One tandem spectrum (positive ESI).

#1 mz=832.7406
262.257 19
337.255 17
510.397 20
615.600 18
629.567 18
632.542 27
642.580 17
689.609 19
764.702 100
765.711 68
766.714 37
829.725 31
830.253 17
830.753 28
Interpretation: Best ion formula, uncertain: C52H98NO6+. Eluted at 520 s.

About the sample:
Source given for the study: LapTop
MS platform: maXis
Study design: 47 runs from 96-well plate positions, measured on a maXis instrument.
Study: LapTop v2
